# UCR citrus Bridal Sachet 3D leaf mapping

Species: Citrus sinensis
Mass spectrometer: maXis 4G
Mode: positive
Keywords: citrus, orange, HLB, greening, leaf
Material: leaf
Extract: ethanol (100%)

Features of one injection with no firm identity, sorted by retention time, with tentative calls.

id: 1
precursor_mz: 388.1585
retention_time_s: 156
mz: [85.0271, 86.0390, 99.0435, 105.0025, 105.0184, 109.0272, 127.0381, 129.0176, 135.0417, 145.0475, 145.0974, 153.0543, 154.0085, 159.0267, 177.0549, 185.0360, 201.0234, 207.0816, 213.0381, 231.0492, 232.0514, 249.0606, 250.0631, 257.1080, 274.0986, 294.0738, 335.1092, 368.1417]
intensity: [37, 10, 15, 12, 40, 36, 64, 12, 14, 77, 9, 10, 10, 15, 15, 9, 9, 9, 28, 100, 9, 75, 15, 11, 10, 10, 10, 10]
assignment: ["C4H5O2+", null, "C5H7O2+", null, "C3H5O4+", "C6H5O2+", "C6H7O3+", "C5H5O4+", null, "C6H9O4+", null, "C8H9O3+", null, "C6H7O5+", "C10H9O3+", null, "C4H9O9+", "C15H11O+", "C9H9O6+", "C9H11O7+", null, "C9H13O8+", null, null, null, null, "C17H19O7+", null]
Call: C17H26NO9+; most likely C17H22O9 as [M+NH4]+. No structure assigned. Confidence 0.78.

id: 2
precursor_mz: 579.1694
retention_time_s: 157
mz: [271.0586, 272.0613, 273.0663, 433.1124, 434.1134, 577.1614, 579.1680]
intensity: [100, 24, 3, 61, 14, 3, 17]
assignment: ["C15H11O5+", null, null, "C21H21O10+", null, null, null]
Call: [M+H]+ of C27H30O14; a weak lead is Isorhoifolin, CC1OC(OCC2OC(Oc3cc(O)c4c(=O)cc(-c5ccc(O)cc5)oc4c3)C(O)C(O)C2O)C(O)C(O)C1O or something close to it. Confidence 0.68.
Possible structures for C27H30O14 [M+H]+ (probability): Isorhoifolin, CC1OC(OCC2OC(Oc3cc(O)c4c(=O)cc(-c5ccc(O)cc5)oc4c3)C(O)C(O)C2O)C(O)C(O)C1O: 0.68 | none of these: 0.32

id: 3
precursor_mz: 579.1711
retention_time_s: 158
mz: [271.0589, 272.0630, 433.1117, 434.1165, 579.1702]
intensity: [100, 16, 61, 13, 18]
assignment: ["C15H11O5+", null, "C21H21O10+", null, "precursor"]
Call: [M+H]+ of C27H30O14; a weak lead is Isorhoifolin, CC1OC(OCC2OC(Oc3cc(O)c4c(=O)cc(-c5ccc(O)cc5)oc4c3)C(O)C(O)C2O)C(O)C(O)C1O or something close to it. Confidence 0.68.
Possible structures for C27H30O14 [M+H]+ (probability): Isorhoifolin, CC1OC(OCC2OC(Oc3cc(O)c4c(=O)cc(-c5ccc(O)cc5)oc4c3)C(O)C(O)C2O)C(O)C(O)C1O: 0.68 | none of these: 0.32

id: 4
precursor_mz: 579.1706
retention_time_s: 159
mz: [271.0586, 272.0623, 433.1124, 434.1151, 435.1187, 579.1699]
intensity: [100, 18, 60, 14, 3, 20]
assignment: ["C15H11O5+", null, "C21H21O10+", null, null, "precursor"]
Call: [M+H]+ of C27H30O14; a weak lead is Isorhoifolin, CC1OC(OCC2OC(Oc3cc(O)c4c(=O)cc(-c5ccc(O)cc5)oc4c3)C(O)C(O)C2O)C(O)C(O)C1O or something close to it. Confidence 0.68.
Possible structures for C27H30O14 [M+H]+ (probability): Isorhoifolin, CC1OC(OCC2OC(Oc3cc(O)c4c(=O)cc(-c5ccc(O)cc5)oc4c3)C(O)C(O)C2O)C(O)C(O)C1O: 0.68 | none of these: 0.32

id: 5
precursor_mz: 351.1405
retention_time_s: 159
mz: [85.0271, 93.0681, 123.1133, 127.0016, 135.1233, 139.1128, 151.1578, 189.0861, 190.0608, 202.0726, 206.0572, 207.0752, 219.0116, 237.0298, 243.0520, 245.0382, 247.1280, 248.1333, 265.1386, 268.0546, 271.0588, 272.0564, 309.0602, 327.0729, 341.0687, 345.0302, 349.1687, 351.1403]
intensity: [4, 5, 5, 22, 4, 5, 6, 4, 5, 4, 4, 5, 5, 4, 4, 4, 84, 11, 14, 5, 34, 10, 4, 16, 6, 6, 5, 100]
assignment: [null, null, null, "C5H3O4+", null, "C9H15O+", null, "C10H14NaO2+", null, null, null, null, null, null, null, null, "C13H20NaO3+", null, "C13H22NaO4+", null, null, null, null, null, null, null, null, "precursor"]
Call: Tentative composition C16H24NaO7+. Confidence 0.57.

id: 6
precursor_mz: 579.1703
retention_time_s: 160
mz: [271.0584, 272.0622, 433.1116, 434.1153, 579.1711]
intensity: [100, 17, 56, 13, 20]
assignment: ["C15H11O5+", null, "C21H21O10+", null, "precursor"]
Call: [M+H]+ of C27H30O14; a weak lead is Isorhoifolin, CC1OC(OCC2OC(Oc3cc(O)c4c(=O)cc(-c5ccc(O)cc5)oc4c3)C(O)C(O)C2O)C(O)C(O)C1O or something close to it. Confidence 0.68.
Possible structures for C27H30O14 [M+H]+ (probability): Isorhoifolin, CC1OC(OCC2OC(Oc3cc(O)c4c(=O)cc(-c5ccc(O)cc5)oc4c3)C(O)C(O)C2O)C(O)C(O)C1O: 0.68 | none of these: 0.32

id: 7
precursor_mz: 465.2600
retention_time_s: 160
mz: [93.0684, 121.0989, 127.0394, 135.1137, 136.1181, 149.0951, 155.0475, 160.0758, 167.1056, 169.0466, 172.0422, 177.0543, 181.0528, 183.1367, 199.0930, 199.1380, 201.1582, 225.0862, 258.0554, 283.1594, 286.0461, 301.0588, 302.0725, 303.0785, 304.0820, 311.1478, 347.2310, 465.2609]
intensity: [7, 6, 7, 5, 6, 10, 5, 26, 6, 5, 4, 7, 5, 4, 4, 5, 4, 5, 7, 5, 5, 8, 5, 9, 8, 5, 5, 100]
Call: No confident match or formula.

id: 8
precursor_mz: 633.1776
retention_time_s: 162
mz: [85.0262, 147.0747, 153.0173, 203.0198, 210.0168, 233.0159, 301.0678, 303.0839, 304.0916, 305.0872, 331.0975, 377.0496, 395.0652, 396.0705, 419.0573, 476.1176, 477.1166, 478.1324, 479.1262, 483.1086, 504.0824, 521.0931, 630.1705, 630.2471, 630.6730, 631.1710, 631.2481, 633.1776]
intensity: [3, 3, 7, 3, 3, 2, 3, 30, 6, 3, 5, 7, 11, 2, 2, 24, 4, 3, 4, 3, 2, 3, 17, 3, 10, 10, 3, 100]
assignment: ["C2H6NaO2+", null, "C7H5O4+", "C7H7O7+", null, null, null, null, null, null, null, null, null, null, null, null, null, null, "C24H24NaO9+", null, null, null, null, null, null, null, null, "precursor"]
Call: [M+Na]+ of C28H34O15; probably COc1cc(C2CC(=O)c3c(O)cc(OC4OC(CO)C(O)C(O)C4OC4OC(C)C(O)C(O)C4O)cc3O2)ccc1O or a near isomer. Confidence 0.79.
Possible structures for C28H34O15 [M+Na]+ (probability): Hesperidin, COc1ccc(C2CC(=O)c3c(O)cc(OC4OC(COC5OC(C)C(O)C(O)C5O)C(O)C(O)C4O)cc3O2)cc1O: 0.30 | Neohesperidin, COc1ccc(C2CC(=O)c3c(O)cc(OC4OC(CO)C(O)C(O)C4OC4OC(C)C(O)C(O)C4O)cc3O2)cc1O: 0.09 | Clematin, COc1cc(C2CC(=O)c3c(O)cc(OC4OC(COC5OC(C)C(O)C(O)C5O)C(O)C(O)C4O)cc3O2)ccc1O: 0.07 | COc1cc(C2CC(=O)c3c(O)cc(OC4OC(CO)C(O)C(O)C4OC4OC(C)C(O)C(O)C4O)cc3O2)ccc1O: 0.05 | COc1ccc(C=CC(=O)c2c(O)cc(OC3OC(CO)C(O)C(O)C3OC3OC(C)C(O)C(O)C3O)cc2O)cc1O: 0.04 | none of these: 0.45

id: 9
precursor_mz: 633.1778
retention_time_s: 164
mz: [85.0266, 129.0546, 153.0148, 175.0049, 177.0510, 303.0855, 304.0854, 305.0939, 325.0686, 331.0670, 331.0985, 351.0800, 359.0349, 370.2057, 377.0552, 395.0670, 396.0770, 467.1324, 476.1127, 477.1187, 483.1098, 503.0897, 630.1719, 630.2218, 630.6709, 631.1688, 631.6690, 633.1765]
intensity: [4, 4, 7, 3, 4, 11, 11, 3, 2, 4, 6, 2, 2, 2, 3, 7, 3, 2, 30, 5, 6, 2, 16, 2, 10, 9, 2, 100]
assignment: [null, "C6H9O3+", "C5H6NaO4+", null, "C8H10NaO3+", null, null, null, null, "C13H15O10+", null, "C18H16NaO6+", "C15H12NaO9+", null, null, null, null, null, null, null, null, null, null, null, null, null, null, "precursor"]
Call: [M+Na]+ of C28H34O15; probably COc1cc(C2CC(=O)c3c(O)cc(OC4OC(CO)C(O)C(O)C4OC4OC(C)C(O)C(O)C4O)cc3O2)ccc1O or a near isomer. Confidence 0.80.
Possible structures for C28H34O15 [M+Na]+ (probability): Hesperidin, COc1ccc(C2CC(=O)c3c(O)cc(OC4OC(COC5OC(C)C(O)C(O)C5O)C(O)C(O)C4O)cc3O2)cc1O: 0.30 | Neohesperidin, COc1ccc(C2CC(=O)c3c(O)cc(OC4OC(CO)C(O)C(O)C4OC4OC(C)C(O)C(O)C4O)cc3O2)cc1O: 0.09 | Clematin, COc1cc(C2CC(=O)c3c(O)cc(OC4OC(COC5OC(C)C(O)C(O)C5O)C(O)C(O)C4O)cc3O2)ccc1O: 0.07 | COc1cc(C2CC(=O)c3c(O)cc(OC4OC(CO)C(O)C(O)C4OC4OC(C)C(O)C(O)C4O)cc3O2)ccc1O: 0.05 | COc1ccc(C=CC(=O)c2c(O)cc(OC3OC(CO)C(O)C(O)C3OC3OC(C)C(O)C(O)C3O)cc2O)cc1O: 0.04 | none of these: 0.45

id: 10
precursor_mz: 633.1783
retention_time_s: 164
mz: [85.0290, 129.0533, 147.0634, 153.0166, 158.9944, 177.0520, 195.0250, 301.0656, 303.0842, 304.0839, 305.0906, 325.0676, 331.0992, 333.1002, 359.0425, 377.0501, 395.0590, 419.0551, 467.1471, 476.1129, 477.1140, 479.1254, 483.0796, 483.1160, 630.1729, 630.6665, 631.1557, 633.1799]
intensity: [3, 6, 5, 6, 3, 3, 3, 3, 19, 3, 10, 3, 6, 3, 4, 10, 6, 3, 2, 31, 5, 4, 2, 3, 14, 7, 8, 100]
assignment: ["C4H5O2+", null, "C6H11O4+", null, null, "C8H10NaO3+", "C7H8NaO5+", null, null, null, null, null, null, "C10H21O12+", null, null, null, "C17H16NaO11+", null, null, null, "C24H24NaO9+", "C20H19O14+", "C21H23O13+", null, null, null, "precursor"]
Call: [M+Na]+ of C28H34O15; probably COc1cc(C2CC(=O)c3c(O)cc(OC4OC(CO)C(O)C(O)C4OC4OC(C)C(O)C(O)C4O)cc3O2)ccc1O or a near isomer. Confidence 0.78.
Possible structures for C28H34O15 [M+Na]+ (probability): Hesperidin, COc1ccc(C2CC(=O)c3c(O)cc(OC4OC(COC5OC(C)C(O)C(O)C5O)C(O)C(O)C4O)cc3O2)cc1O: 0.30 | Neohesperidin, COc1ccc(C2CC(=O)c3c(O)cc(OC4OC(CO)C(O)C(O)C4OC4OC(C)C(O)C(O)C4O)cc3O2)cc1O: 0.09 | Clematin, COc1cc(C2CC(=O)c3c(O)cc(OC4OC(COC5OC(C)C(O)C(O)C5O)C(O)C(O)C4O)cc3O2)ccc1O: 0.07 | COc1cc(C2CC(=O)c3c(O)cc(OC4OC(CO)C(O)C(O)C4OC4OC(C)C(O)C(O)C4O)cc3O2)ccc1O: 0.05 | COc1ccc(C=CC(=O)c2c(O)cc(OC3OC(CO)C(O)C(O)C3OC3OC(C)C(O)C(O)C3O)cc2O)cc1O: 0.04 | none of these: 0.45

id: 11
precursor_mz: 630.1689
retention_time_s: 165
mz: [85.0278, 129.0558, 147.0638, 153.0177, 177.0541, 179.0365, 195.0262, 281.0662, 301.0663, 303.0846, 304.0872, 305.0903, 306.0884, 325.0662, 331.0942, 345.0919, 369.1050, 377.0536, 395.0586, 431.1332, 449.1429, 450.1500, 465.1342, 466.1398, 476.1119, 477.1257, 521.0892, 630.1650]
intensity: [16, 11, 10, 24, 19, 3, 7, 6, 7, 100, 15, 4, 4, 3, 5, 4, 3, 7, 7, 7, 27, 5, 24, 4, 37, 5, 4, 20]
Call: Candidate ion formulas, none certain: C26H32NO17+ 0.31.

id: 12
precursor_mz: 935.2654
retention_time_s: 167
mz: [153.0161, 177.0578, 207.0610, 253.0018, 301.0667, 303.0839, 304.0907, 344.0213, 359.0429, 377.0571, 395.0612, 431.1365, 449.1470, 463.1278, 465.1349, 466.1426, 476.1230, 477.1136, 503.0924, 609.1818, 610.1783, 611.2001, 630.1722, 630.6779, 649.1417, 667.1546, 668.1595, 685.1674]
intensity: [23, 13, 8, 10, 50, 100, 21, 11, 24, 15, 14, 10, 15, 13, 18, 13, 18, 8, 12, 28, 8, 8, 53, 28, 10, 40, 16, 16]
assignment: ["C7H5O4+", null, null, "C3H9O13+", "C16H13O6+", "C16H15O6+", null, null, "C10H15O14+", null, "C17H15O11+", "C15H27O14+", "C15H29O15+", null, null, null, null, null, null, null, null, null, null, null, null, "C22H35O23+", null, "C22H37O24+"]
Call: Tentative composition C39H51O26+. Confidence 0.77.

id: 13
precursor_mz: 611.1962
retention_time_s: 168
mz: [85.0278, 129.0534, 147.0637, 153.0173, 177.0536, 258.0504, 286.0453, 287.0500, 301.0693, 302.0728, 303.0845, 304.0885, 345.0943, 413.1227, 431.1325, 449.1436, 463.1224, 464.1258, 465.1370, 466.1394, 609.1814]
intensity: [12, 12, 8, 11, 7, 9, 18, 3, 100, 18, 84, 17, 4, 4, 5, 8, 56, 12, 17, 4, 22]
assignment: ["C4H5O2+", "C6H9O3+", "C6H11O4+", "C7H5O4+", "C10H9O3+", null, null, null, "C16H13O6+", null, "C16H15O6+", null, "C18H17O7+", "C22H21O8+", "C22H23O9+", "C22H25O10+", "C22H23O11+", null, "C22H25O11+", null, null]
Call: [M+H]+ of C28H34O15; probably Hesperidin, COc1ccc(C2CC(=O)c3c(O)cc(OC4OC(COC5OC(C)C(O)C(O)C5O)C(O)C(O)C4O)cc3O2)cc1O or a near isomer. Confidence 0.82.
Possible structures for C28H34O15 [M+H]+ (probability): Hesperidin, COc1ccc(C2CC(=O)c3c(O)cc(OC4OC(COC5OC(C)C(O)C(O)C5O)C(O)C(O)C4O)cc3O2)cc1O: 0.35 | Neohesperidin, COc1ccc(C2CC(=O)c3c(O)cc(OC4OC(CO)C(O)C(O)C4OC4OC(C)C(O)C(O)C4O)cc3O2)cc1O: 0.04 | Clematin, COc1cc(C2CC(=O)c3c(O)cc(OC4OC(COC5OC(C)C(O)C(O)C5O)C(O)C(O)C4O)cc3O2)ccc1O: 0.04 | COc1ccc(C=CC(=O)c2c(O)cc(OC3OC(CO)C(O)C(O)C3OC3OC(C)C(O)C(O)C3O)cc2O)cc1O: 0.04 | none of these: 0.53

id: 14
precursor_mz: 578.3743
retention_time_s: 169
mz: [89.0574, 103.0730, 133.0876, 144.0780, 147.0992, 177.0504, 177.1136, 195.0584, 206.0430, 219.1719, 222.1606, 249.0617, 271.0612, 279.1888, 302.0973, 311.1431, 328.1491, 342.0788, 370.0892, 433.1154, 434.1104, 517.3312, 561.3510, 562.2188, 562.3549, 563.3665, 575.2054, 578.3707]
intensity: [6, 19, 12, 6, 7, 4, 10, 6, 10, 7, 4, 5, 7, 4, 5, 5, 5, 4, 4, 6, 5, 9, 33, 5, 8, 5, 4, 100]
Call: Ion formula C25H56NO13+; adduct and structure open. This scan alone may not settle the call.

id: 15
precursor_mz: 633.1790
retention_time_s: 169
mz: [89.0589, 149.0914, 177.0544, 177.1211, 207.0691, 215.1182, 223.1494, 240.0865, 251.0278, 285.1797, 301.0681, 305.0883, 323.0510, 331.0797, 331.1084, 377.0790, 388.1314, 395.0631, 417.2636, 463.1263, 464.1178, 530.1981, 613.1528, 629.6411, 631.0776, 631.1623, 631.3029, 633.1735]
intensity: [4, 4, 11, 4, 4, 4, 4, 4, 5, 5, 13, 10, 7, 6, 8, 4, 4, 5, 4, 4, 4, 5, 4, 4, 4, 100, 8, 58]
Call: Tentative composition C28H34NaO15+. This scan alone may not settle the call.

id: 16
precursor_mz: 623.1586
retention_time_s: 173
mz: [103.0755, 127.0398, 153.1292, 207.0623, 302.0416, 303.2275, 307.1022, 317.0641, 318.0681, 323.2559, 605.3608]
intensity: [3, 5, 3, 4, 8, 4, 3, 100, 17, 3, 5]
assignment: [null, "C6H7O3+", null, null, null, null, null, "C16H13O7+", null, null, null]
Call: [M+H]+ of C28H30O16; a weak lead is COc1cc(-c2oc3cc(O)cc(O)c3c(=O)c2OC2OC(COC(=O)CC(C)(O)CC(=O)O)C(O)C(O)C2O)ccc1O or something close to it. Confidence 0.53.
Possible structures for C28H30O16 [M+H]+ (probability): COc1cc(-c2oc3cc(O)cc(O)c3c(=O)c2OC2OC(COC(=O)CC(C)(O)CC(=O)O)C(O)C(O)C2O)ccc1O: 0.53 | none of these: 0.47

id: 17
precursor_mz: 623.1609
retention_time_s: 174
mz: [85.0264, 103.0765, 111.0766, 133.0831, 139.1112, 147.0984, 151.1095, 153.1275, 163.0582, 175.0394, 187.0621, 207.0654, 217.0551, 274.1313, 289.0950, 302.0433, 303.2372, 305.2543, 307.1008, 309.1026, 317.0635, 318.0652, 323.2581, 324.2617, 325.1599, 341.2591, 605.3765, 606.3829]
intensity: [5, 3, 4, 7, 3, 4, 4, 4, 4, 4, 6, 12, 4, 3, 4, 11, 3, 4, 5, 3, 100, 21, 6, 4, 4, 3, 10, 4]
assignment: [null, null, null, null, null, null, null, null, "C6H11O5+", null, null, "C11H11O4+", "C5H13O9+", null, null, null, null, null, "C12H19O9+", null, "C16H13O7+", null, null, null, null, null, null, null]
Call: C28H31O16+; most likely C28H30O16 as [M+H]+. No structure assigned. Confidence 0.79.

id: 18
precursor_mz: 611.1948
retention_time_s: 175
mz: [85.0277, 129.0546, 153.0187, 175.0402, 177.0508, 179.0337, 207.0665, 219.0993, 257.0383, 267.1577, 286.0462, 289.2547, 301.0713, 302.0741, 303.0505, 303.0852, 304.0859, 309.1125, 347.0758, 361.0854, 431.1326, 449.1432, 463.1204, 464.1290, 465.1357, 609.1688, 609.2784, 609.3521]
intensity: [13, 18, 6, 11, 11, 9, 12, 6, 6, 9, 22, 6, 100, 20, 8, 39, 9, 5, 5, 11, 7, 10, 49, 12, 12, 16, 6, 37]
assignment: ["C4H5O2+", "C6H9O3+", "C7H5O4+", null, null, "C9H7O4+", null, "C13H15O3+", null, "C15H23O4+", null, null, "C16H13O6+", null, "C15H11O7+", "C16H15O6+", null, "C19H17O4+", "C17H15O8+", null, "C22H23O9+", "C22H25O10+", "C22H23O11+", null, "C22H25O11+", null, null, null]
Call: Tentative composition C28H35O15+. Confidence 0.68.

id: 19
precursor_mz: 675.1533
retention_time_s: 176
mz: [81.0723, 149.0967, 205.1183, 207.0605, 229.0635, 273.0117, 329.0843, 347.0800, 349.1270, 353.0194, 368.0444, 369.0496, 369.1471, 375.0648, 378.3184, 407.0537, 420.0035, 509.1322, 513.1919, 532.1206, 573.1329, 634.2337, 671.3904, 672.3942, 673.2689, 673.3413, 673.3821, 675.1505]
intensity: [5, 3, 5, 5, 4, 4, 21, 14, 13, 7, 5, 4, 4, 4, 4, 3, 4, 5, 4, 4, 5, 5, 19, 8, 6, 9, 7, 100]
assignment: [null, "C10H13O+", "C11H18NaO2+", "C9H12NaO4+", null, null, null, null, null, null, null, null, null, "C16H16NaO9+", null, "C16H16NaO11+", null, null, null, null, null, null, null, null, null, null, null, "precursor"]
Call: Tentative composition C29H32NaO17+. Confidence 0.83.
